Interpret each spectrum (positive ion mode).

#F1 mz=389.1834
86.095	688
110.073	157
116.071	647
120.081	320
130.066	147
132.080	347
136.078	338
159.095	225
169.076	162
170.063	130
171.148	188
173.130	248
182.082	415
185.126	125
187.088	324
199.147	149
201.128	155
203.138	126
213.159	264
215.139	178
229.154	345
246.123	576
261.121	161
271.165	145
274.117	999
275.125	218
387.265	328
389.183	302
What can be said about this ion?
Low-mass fragments fit 116.071 C5H10NO2+, 86.095 C5H12N+. Commonly read as 86.095 (leucine or isoleucine immonium), though other structures fit. tR 2.6 min.

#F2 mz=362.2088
86.096	101	C5H12N+
100.075	32	C5H10NO+
104.053	42
116.071	324	C5H10NO2+
120.082	589	C8H10N+
121.084	52
136.076	32	C8H10NO+
185.167	35	C10H21N2O+
200.141	49
201.140	83	C13H17N2+
202.125	36	C13H16NO+
213.127	49
217.137	85	C13H17N2O+
219.151	38	C13H19N2O+
229.156	98	C11H21N2O3+
230.120	102	C14H16NO2+
231.119	32	C18H15+
233.095	31
233.150	32	C10H21N2O4+
245.129	141	C14H17N2O2+
246.137	33
247.145	705	C14H19N2O2+
248.148	87
263.139	456	C14H19N2O3+
264.144	96
345.183	46	C19H25N2O4+
360.195	393
362.209	999	C19H28N3O4+ (precursor)
Which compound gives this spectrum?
Tentatively Val-Phe-Pro, CC(C)C(N)C(=O)NC(Cc1ccccc1)C(=O)N1CCCC1C(=O)O or a related isomer (C19H27N3O4, [M+H]+). Likely class: Carboxylic acids and derivatives. (p = 0.51). tR 2.6 min.

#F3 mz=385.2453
86.095	183
110.071	52	C5H8N3+
120.083	69	C8H10N+
129.102	151	C6H13N2O+
130.087	50	C6H12NO2+
132.081	139	C9H10N+
136.076	235	C8H10NO+
143.118	127	C7H15N2O+
147.113	51	C6H15N2O2+
157.137	95
159.094	70
171.115	55	C8H15N2O2+
185.130	51	C9H17N2O2+
187.088	74	C11H11N2O+
199.144	59	C10H19N2O2+
203.143	68	C14H19O+
215.141	999	C10H19N2O3+
216.144	75
229.156	657	C11H21N2O3+
230.158	64
231.167	53
256.166	59	C12H22N3O3+
270.183	69	C13H24N3O3+
274.120	93
378.216	88
382.873	96
383.205	224
385.249	294	C18H33N4O5+ (precursor)
Best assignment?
C18H33N4O5+; most likely C18H32N4O5 as [M+H]+. No structure assigned. (p = 0.89). tR 2.6 min.

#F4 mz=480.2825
86.097	51	C5H12N+
116.070	32
120.081	86	C8H10N+
127.087	86	C6H11N2O+
136.076	73	C8H10NO+
155.084	287	C7H11N2O2+
156.085	46
183.151	294	C10H19N2O+
211.145	73	C11H19N2O2+
215.143	33	C15H19O+
217.121	22
230.140	33
240.175	64	C17H22N+
250.122	42
252.136	143	C12H18N3O3+
268.167	61
311.143	24
326.210	38
335.206	71
337.225	219	C17H29N4O3+
338.229	38
339.234	25
363.206	98	C18H27N4O4+
365.221	237	C18H29N4O4+
366.220	47	C22H28N3O2+
477.264	25
478.267	73
480.283	999	C23H38N5O6+ (precursor)
Best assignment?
Tentatively CCC(C)C(NC(=O)C1CCCN1C(=O)CNC(=O)C1CCCN1)C(=O)N1CCCC1C(=O)O or a related isomer (C23H37N5O6, [M+H]+). Likely class: Polypeptides. (p = 0.52). tR 2.7 min.
Possible structures for C23H37N5O6 [M+H]+ (probability): CCC(C)C(NC(=O)C1CCCN1C(=O)CNC(=O)C1CCCN1)C(=O)N1CCCC1C(=O)O (35%); CC(C)CC(NC(=O)C1CCCN1C(=O)CNC(=O)C1CCCN1)C(=O)N1CCCC1C(=O)O (in silico) (4%); other (61%)

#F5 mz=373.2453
84.044	129	C4H6NO+
86.096	588	C5H12N+
104.052	129
116.072	274	C5H10NO2+
120.082	332	C8H10N+
132.103	624	C6H14NO2+
147.112	195	C6H15N2O2+
157.136	145	C8H17N2O+
159.092	352	C10H11N2+
187.106	139
196.146	459	C10H18N3O+
197.132	230	C15H17+
214.156	332	C10H20N3O2+
215.141	350	C10H19N2O3+
224.142	143
225.129	175
227.176	193	C12H23N2O2+
229.161	125
233.099	133
242.154	262	C16H20NO+
243.137	224
246.136	185	C11H20NO5+
269.107	197
300.177	161
355.235	320	C17H31N4O4+
356.216	183	C17H30N3O5+
371.200	135
373.246	999	C17H33N4O5+ (precursor)
What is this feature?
Best ion formula, uncertain: C17H33N4O5+. (p = 0.57). tR 2.7 min.
Possible structures for C17H32N4O5 [M+H]+ (probability): Leu-Gln-Leu, CC(C)CC(N)C(=O)NC(CCC(N)=O)C(=O)NC(CC(C)C)C(=O)O (14%); Gln-Ile-Ile, CCC(C)C(NC(=O)C(NC(=O)C(N)CCC(N)=O)C(C)CC)C(=O)O (5%); CCC(C)C(NC(=O)C(NC(=O)C(CCN)NC=O)C(C)CC)C(=O)O (in silico) (3%); other (78%)

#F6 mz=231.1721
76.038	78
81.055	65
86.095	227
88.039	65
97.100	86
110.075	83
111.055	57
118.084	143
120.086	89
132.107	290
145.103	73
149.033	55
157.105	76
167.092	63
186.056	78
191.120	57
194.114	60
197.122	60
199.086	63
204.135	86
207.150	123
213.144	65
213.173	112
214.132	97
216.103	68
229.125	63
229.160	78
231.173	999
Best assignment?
Best ion formula, uncertain: C11H23N2O3+. A better scan would help confirm this. tR 2.7 min.

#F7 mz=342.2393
84.082	30
86.096	303	C5H12N+
87.101	37
98.061	29
116.070	104	C5H10NO2+
120.081	33
127.086	33
129.105	58	C6H13N2O+
143.120	49	C7H15N2O+
183.152	73	C10H19N2O+
187.110	70
187.142	57
199.109	30
199.142	58
199.182	138	C11H23N2O+
211.147	158
227.176	95	C12H23N2O2+
229.116	45
229.155	999	C11H21N2O3+
230.158	127
231.170	51	C11H23N2O3+
248.125	39
281.149	37
305.154	36
306.150	33
340.188	62
340.222	33
342.241	759	C17H32N3O4+ (precursor)
Best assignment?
Likely diprotin A, CCC(C)C(N)C(=O)N1CCCC1C(=O)NC(C(=O)O)C(C)CC or a close isomer (C17H31N3O4, [M+H]+). Likely class: Carboxylic acids and derivatives. (p = 0.90). tR 2.7 min.
Possible structures for C17H31N3O4 [M+H]+ (probability): diprotin A, CCC(C)C(N)C(=O)N1CCCC1C(=O)NC(C(=O)O)C(C)CC (31%); Leu-Pro-Ile, CCC(C)C(NC(=O)C1CCCN1C(=O)C(N)CC(C)C)C(=O)O (6%); Ile-Pro-Leu, CCC(C)C(N)C(=O)N1CCCC1C(=O)NC(CC(C)C)C(=O)O (4%); Leu-Pro-Leu, CC(C)CC(N)C(=O)N1CCCC1C(=O)NC(CC(C)C)C(=O)O (3%); other (56%)

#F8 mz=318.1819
86.096	999	C5H12N+
117.072	51	C9H9+
120.080	75	C8H10N+
129.101	66
132.101	189	C6H14NO2+
133.107	147
146.063	53
157.135	717	C8H17N2O+
158.069	53
158.136	75
159.091	47	C10H11N2+
167.107	47	C10H15O2+
185.131	692	C9H17N2O2+
186.130	131	C13H16N+
188.073	346	C11H10NO2+
189.076	67
203.144	144	C14H19O+
205.101	323	C16H13+
211.130	48
226.153	49
245.189	167
256.108	67	C14H14N3O2+
272.180	67	C16H22N3O+
295.131	50
310.150	64
310.806	48
316.219	151
318.184	447	C17H24N3O3+ (precursor)
Identity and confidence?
Best ion formula, uncertain: C17H24N3O3+. (p = 0.51). tR 2.7 min.

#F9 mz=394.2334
86.096	262	C5H12N+
114.091	203	C6H12NO+
116.069	109	C5H10NO2+
120.080	307	C8H10N+
128.108	127	C7H14NO+
136.077	999	C8H10NO+
137.080	99
177.106	71
189.124	96	C8H17N2O3+
205.101	125	C16H13+
209.090	123
231.170	202	C11H23N2O3+
235.145	235	C13H19N2O2+
249.123	76	C13H17N2O3+
249.160	279	C14H21N2O2+
250.165	69
259.081	78
263.141	499
273.182	404	C13H25N2O4+
276.137	102
277.123	121
277.156	461	C15H21N2O3+
309.181	80	C16H25N2O4+
357.199	102
374.168	136
392.188	76
392.218	77
394.233	390	C20H32N3O5+ (precursor)
Best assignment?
C20H32N3O5+; most likely C20H31N3O5 as [M+H]+. No structure assigned. (p = 0.89). tR 2.8 min.

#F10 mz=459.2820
86.096	521	C5H12N+
110.072	79	C5H8N3+
116.070	110	C5H10NO2+
120.081	110	C8H10N+
136.076	249	C8H10NO+
178.089	217	C10H12NO2+
183.117	106	C14H15+
201.124	384	C9H17N2O3+
215.141	305	C10H19N2O3+
217.121	164
227.177	80	C12H23N2O2+
228.138	250
229.122	356
229.157	146	C11H21N2O3+
230.119	83	C14H16NO2+
231.172	403	C11H23N2O3+
232.180	82	C14H22N3+
243.136	176	C11H19N2O4+
245.185	86	C12H25N2O3+
263.139	78	C9H19N4O5+
337.177	293	C12H25N4O7+
342.202	300	C16H28N3O5+
441.212	117
441.266	88
456.223	91
457.229	308
457.264	213
459.282	999	C21H39N4O7+ (precursor)
What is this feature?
C21H39N4O7+; most likely C21H38N4O7 as [M+H]+. No structure assigned. A better scan would help confirm this. (p = 0.84). tR 2.8 min.

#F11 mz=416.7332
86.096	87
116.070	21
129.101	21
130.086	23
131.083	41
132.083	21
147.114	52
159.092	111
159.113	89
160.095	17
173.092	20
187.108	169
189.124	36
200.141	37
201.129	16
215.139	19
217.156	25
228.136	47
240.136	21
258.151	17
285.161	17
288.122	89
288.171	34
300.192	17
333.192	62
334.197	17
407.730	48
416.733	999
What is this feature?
Low-mass fragments fit 116.070 C5H10NO2+, 86.096 C5H12N+. Commonly read as 86.096 (leucine or isoleucine immonium), though other structures fit. tR 2.8 min.

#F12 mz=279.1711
86.095	852	C5H12N+
87.098	84
91.057	75
120.081	999	C8H10N+
121.088	98	C5H13O3+
129.070	90	C10H9+
133.102	75	C10H13+
136.085	78
140.068	92
147.117	124	C11H15+
151.096	84
162.132	87
167.092	75
200.072	69
203.125	69
205.124	92	C13H17O2+
206.105	84
209.102	69
215.115	104
219.150	69	C13H19N2O+
236.165	69	C14H22NO2+
243.121	78
245.156	72
262.104	81
265.111	104
274.156	95
277.165	139
279.169	370	C15H23N2O3+ (precursor)
What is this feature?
C15H23N2O3+; most likely C15H22N2O3 as [M+H]+. No structure assigned. Likely class: Carboxylic acids and derivatives. (p = 0.85). tR 2.8 min.

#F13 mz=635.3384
86.095	53	C5H12N+
120.081	23
181.099	48	C9H13N2O2+
183.151	23
195.117	21
197.130	18
209.093	26
211.109	40	C10H15N2O3+
211.147	29
213.087	17
215.139	25
217.121	220
218.119	34
268.166	16
294.181	24
296.161	49	C14H22N3O4+
314.172	999	C14H24N3O5+
315.175	132
391.239	45
419.229	32
420.236	18
427.253	58
617.330	92	C30H45N6O8+
618.334	26
632.316	50
633.305	32
633.352	27
635.338	613	C30H47N6O9+ (precursor)
What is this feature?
C30H47N6O9+; most likely C30H46N6O9 as [M+H]+. No structure assigned. (p = 0.73). tR 2.8 min.

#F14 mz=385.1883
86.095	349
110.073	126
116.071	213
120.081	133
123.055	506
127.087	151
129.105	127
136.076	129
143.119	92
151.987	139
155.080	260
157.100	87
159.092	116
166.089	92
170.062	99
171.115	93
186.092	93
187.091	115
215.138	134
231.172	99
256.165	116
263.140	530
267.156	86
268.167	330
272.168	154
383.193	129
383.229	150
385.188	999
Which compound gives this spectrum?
Low-mass fragments fit 116.071 C5H10NO2+, 86.095 C5H12N+. Commonly read as 86.095 (leucine or isoleucine immonium), though other structures fit. Formula candidates: C20H25N4O4+ (score 0.27, explains 83%). tR 2.8 min.

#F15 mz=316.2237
86.096	821	C5H12N+
87.099	93
115.056	84	C9H7+
130.064	205
130.089	112
131.074	71
132.081	429	C9H10N+
132.103	162	C6H14NO2+
133.083	74
133.102	91	C10H13+
144.082	199	C10H10N+
146.059	122	C9H8NO+
147.113	70	C6H15N2O2+
157.135	470	C8H17N2O+
159.092	999	C10H11N2+
160.076	72	C10H10NO+
160.136	69
170.061	206	C11H8NO+
185.130	820	C9H17N2O2+
186.135	130
188.071	279
189.074	144
201.125	73	C9H17N2O3+
205.098	328
301.155	918
302.159	206
314.198	113
316.222	195	C15H30N3O4+ (precursor)
What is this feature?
C15H30N3O4+; most likely C15H29N3O4 as [M+H]+. No structure assigned. A better scan would help confirm this. (p = 0.87). tR 2.8 min.

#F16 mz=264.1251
95.084	91
107.048	368	C7H7O+
116.071	840	C5H10NO2+
117.077	130
120.085	95
121.083	45
138.094	54
159.041	46
166.088	73	C9H12NO2+
174.057	55	C10H8NO2+
191.098	54
201.131	54
202.112	45
204.129	68
211.077	55	C14H11O2+
215.965	59
218.067	54
218.125	80
219.087	73
222.148	57
229.099	46
234.190	50
244.157	55
245.140	232
255.128	78
256.200	57
260.071	70
264.124	999	C14H18NO4+ (precursor)
Which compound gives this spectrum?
Best ion formula, uncertain: C14H18NO4+. (p = 0.59). tR 2.9 min.

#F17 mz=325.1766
86.096	57	C5H12N+
116.074	54
120.081	83	C8H10N+
121.088	35
124.076	112	C7H10NO+
126.094	78
136.076	207	C8H10NO+
159.096	54
164.073	621	C9H10NO2+
165.076	123
169.137	50
181.134	33
182.083	999	C9H12NO3+
183.087	119
195.140	93	C12H19O2+
197.059	45
215.136	57
229.155	185	C11H21N2O3+
262.117	127
287.193	48
289.181	39
296.696	36
305.146	39
306.178	56
308.126	45
309.130	52
323.158	66
323.201	41
Best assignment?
Best ion formula, uncertain: C16H25N2O5+. Another ion of the same compound would help confirm this. (p = 0.72). tR 2.9 min.

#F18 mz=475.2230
86.096	79	C5H12N+
116.073	22
118.086	20
120.081	97	C8H10N+
132.100	31
171.077	116	C7H11N2O3+
183.150	51	C10H19N2O+
187.110	38
200.130	31
214.127	20
215.141	20
219.081	85
229.156	999	C11H21N2O3+
230.160	75
242.156	24
243.137	33
247.078	49
247.130	44
277.196	20
344.132	42
422.262	29
423.264	21
429.220	30
457.213	22
472.318	33
473.261	42
473.303	67
475.227	209	C20H35N4O7S+ (precursor)
Best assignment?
C20H35N4O7S+; most likely C20H34N4O7S as [M+H]+. No structure assigned. (p = 0.78). tR 2.9 min.
Possible structures for C20H34N4O7S [M+H]+ (probability): CCC(C)C(NC(=O)C1CCCN1C(=O)C(CCSC)NC(=O)C(N)CC(=O)O)C(=O)O (in silico) (9%); CSCCC(NC(=O)C(N)CC(=O)O)C(=O)N1CCCC1C(=O)NC(CC(C)C)C(=O)O (in silico) (4%); other (87%)

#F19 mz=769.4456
116.073	38	C5H10NO2+
120.081	41	C8H10N+
171.115	115	C8H15N2O2+
172.116	35
180.107	33
183.149	80	C10H19N2O+
203.104	704
204.107	77
211.146	92	C11H19N2O2+
213.125	51	C10H17N2O3+
229.157	35	C11H21N2O3+
240.135	242	C11H18N3O3+
258.145	105
268.166	40
316.191	50
329.221	40
339.206	132
355.204	53
357.213	46
376.190	40
413.240	288
414.247	66
436.268	37
450.270	34
454.259	52
549.346	54
567.351	51
769.446	999	C35H61N8O11+ (precursor)
What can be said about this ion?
Best ion formula, uncertain: C35H61N8O11+. (p = 0.69). tR 3.0 min.

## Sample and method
Organism or sample type: Mus musculus
MS platform: maXis
Preparation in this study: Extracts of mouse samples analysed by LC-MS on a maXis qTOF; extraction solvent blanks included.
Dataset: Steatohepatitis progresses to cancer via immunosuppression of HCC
